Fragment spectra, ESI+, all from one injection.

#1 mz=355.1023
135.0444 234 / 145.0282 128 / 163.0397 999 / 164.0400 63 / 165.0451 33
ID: Likely Chlorogenic Acid, O=C(C=Cc1ccc(O)c(O)c1)OC1CC(O)(C(=O)O)CC(O)C1O (C16H18O9, [M+H]+). Likely class: Cinnamic acids and derivatives. Retention 1.8 min.
Chance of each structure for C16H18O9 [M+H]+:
Chlorogenic Acid, O=C(C=Cc1ccc(O)c(O)c1)OC1CC(O)(C(=O)O)CC(O)C1O (0.87)
Cryptochlorogenic acid, O=C(C=Cc1ccc(O)c(O)c1)OC1C(O)CC(O)(C(=O)O)CC1O (0.04)
other (0.09)
Annotated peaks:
135.0444: C8H7O2+ from *C=Cc1ccc(O)c(O)c1
145.0282: C9H5O2+
163.0397: C9H7O3+ caffeoyl acylium

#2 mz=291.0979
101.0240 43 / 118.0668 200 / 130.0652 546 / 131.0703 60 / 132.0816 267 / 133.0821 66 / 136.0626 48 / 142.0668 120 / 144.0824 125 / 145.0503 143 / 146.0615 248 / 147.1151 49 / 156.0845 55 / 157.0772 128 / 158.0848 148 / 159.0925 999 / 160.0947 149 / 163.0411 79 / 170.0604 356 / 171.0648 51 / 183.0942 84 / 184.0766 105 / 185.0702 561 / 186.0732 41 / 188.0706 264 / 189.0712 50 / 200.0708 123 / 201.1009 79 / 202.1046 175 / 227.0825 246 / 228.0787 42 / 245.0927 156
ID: [M+H]+ of C14H14N2O5; best candidate, uncertain: Malonyltryptophan, O=C(O)CC(=O)NC(Cc1c[nH]c2ccccc12)C(=O)O. Retention 3.6 min.
Chance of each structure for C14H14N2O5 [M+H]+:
Malonyltryptophan, O=C(O)CC(=O)NC(Cc1c[nH]c2ccccc12)C(=O)O (0.65)
other (0.35)
Annotated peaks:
101.0240: C4H5O3+
130.0652: C9H8N+
132.0816: C9H10N+
142.0668: C10H8N+
144.0824: C10H10N+
145.0503: C6H9O4+
146.0615: C9H8NO+
157.0772: C10H9N2+
158.0848: C10H10N2+•
159.0925: C10H11N2+
170.0604: C11H8NO+
184.0766: C12H10NO+
185.0702: C8H11NO4+•
188.0706: C11H10NO2+
200.0708: C12H10NO2+
227.0825: C13H11N2O2+
245.0927: C13H13N2O3+

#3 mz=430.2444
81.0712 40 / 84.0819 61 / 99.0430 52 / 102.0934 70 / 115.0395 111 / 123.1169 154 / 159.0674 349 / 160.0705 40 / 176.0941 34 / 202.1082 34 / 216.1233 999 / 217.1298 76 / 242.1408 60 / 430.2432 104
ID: Likely COC(=O)CCC(=O)OCCN1C(C)(C)CC(OC(=O)CCC(=O)OC)CC1(C)C (C21H35NO8, [M+H]+). Retention 3.9 min.
Chance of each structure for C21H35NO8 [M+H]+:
COC(=O)CCC(=O)OCCN1C(C)(C)CC(OC(=O)CCC(=O)OC)CC1(C)C (0.78)
other (0.22)
Annotated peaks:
84.0819: C5H10N+ tetrahydropyridinium (piperidine type)
115.0395: C5H7O3+ from *C(=O)CCC(=O)OC
123.1169: C9H15+
216.1233: C10H18NO4+
242.1408: C12H20NO4+
430.2432: C21H36NO8+ precursor

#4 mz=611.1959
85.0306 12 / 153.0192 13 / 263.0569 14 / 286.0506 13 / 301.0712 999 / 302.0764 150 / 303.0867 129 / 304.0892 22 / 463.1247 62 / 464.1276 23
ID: [M+H]+ of C28H34O15: Neohesperidin, COc1ccc(C2CC(=O)c3c(O)cc(OC4OC(CO)C(O)C(O)C4OC4OC(C)C(O)C(O)C4O)cc3O2)cc1O, or an isomer much like it. A better scan would help confirm this. Retention 4.1 min.
Chance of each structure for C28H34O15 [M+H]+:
Hesperidin, COc1ccc(C2CC(=O)c3c(O)cc(OC4OC(COC5OC(C)C(O)C(O)C5O)C(O)C(O)C4O)cc3O2)cc1O (0.30)
Neohesperidin, COc1ccc(C2CC(=O)c3c(O)cc(OC4OC(CO)C(O)C(O)C4OC4OC(C)C(O)C(O)C4O)cc3O2)cc1O (0.13)
other (0.57)
Annotated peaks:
301.0712: C16H13O6+
303.0867: C16H15O6+
463.1247: C22H23O11+

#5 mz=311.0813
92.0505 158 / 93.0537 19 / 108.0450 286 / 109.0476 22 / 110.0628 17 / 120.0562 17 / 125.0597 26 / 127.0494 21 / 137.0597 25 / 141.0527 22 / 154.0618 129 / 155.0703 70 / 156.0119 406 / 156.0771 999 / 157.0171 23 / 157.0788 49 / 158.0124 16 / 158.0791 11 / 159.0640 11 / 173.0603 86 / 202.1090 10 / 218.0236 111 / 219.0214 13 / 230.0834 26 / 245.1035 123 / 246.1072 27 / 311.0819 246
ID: Likely Sulfadimethoxine, COc1cc(NS(=O)(=O)c2ccc(N)cc2)nc(OC)n1 (C12H14N4O4S, [M+H]+). Likely class: Benzene and substituted derivatives. Retention 4.3 min.
Chance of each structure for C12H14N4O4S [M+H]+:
Sulfadimethoxine, COc1cc(NS(=O)(=O)c2ccc(N)cc2)nc(OC)n1 (0.79)
sulphamoprine, COc1cc(OC)nc(NS(=O)(=O)c2ccc(N)cc2)n1 (0.09)
Sulfadoxine, COc1ncnc(NS(=O)(=O)c2ccc(N)cc2)c1OC (0.05)
other (0.07)
Annotated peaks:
92.0505: C6H6N+ from *c1ccc(N)cc1
108.0450: C6H6NO+
154.0618: C6H8N3O2+ from *Nc1cc(OC)nc(OC)n1
155.0703: C8H11O3+
156.0119: C6H6NO2S+ from *S(=O)(=O)c1ccc(N)cc1
156.0771: C6H10N3O2+ from *Nc1cc(OC)nc(OC)n1
218.0236: C6H8N3O4S+ from *S(=O)(=O)Nc1cc(OC)nc(OC)n1
245.1035: C12H13N4O2+
311.0819: C12H15N4O4S+ precursor

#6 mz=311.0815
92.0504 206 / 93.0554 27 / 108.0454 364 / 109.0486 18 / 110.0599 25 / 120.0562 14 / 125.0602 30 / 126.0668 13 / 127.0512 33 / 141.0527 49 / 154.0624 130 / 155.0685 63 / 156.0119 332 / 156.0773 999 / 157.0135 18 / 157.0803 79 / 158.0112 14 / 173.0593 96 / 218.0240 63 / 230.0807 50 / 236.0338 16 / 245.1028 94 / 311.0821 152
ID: Likely Sulfadimethoxine, COc1cc(NS(=O)(=O)c2ccc(N)cc2)nc(OC)n1 (C12H14N4O4S, [M+H]+). Likely class: Benzene and substituted derivatives. Retention 4.4 min.
Chance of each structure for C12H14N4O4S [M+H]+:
Sulfadimethoxine, COc1cc(NS(=O)(=O)c2ccc(N)cc2)nc(OC)n1 (0.79)
sulphamoprine, COc1cc(OC)nc(NS(=O)(=O)c2ccc(N)cc2)n1 (0.09)
Sulfadoxine, COc1ncnc(NS(=O)(=O)c2ccc(N)cc2)c1OC (0.05)
other (0.07)
Annotated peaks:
92.0504: C6H6N+ from *c1ccc(N)cc1
108.0454: C6H6NO+
154.0624: C6H8N3O2+ from *Nc1cc(OC)nc(OC)n1
156.0119: C6H6NO2S+ from *S(=O)(=O)c1ccc(N)cc1
156.0773: C6H10N3O2+ from *Nc1cc(OC)nc(OC)n1
218.0240: C6H8N3O4S+ from *S(=O)(=O)Nc1cc(OC)nc(OC)n1
245.1028: C12H13N4O2+
311.0821: C12H15N4O4S+ precursor

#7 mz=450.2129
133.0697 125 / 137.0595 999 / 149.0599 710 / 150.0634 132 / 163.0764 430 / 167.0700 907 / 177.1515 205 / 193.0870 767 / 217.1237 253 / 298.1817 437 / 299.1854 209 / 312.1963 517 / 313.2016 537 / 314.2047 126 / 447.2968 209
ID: Tentative composition C23H32NO8+. Retention 5.2 min.
Annotated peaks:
137.0595: C8H9O2+
149.0599: C9H9O2+
163.0764: C10H11O2+
167.0700: C9H11O3+
177.1515: C12H19N+•
193.0870: C11H13O3+
217.1237: C14H17O2+
298.1817: C19H24NO2+
312.1963: C20H26NO2+
313.2016: C17H29O5+

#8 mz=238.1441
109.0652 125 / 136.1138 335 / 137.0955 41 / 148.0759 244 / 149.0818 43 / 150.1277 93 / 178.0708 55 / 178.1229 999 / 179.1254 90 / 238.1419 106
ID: Ion C13H20NO3+, likely [M+H]+ of C13H19NO3; structure open. Retention 5.4 min.
Annotated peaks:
109.0652: C7H9O+
136.1138: C9H14N+
148.0759: C9H10NO+
150.1277: C10H16N+
178.1229: C11H16NO+

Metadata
Source given for the study: food metagenome
Mass spectrometer: maXis
Preparation in this study: Standard ethanol extraction of liquid foods; C18 reversed-phase UHPLC on a Bruker maXis Impact, positive polarity data-dependent MS/MS.
Extract: ethanol
Method: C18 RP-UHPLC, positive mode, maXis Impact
Material: Tea_leaf_presweetened_with_sugar
Project: GFOP - Food - Plate8 normalLQ
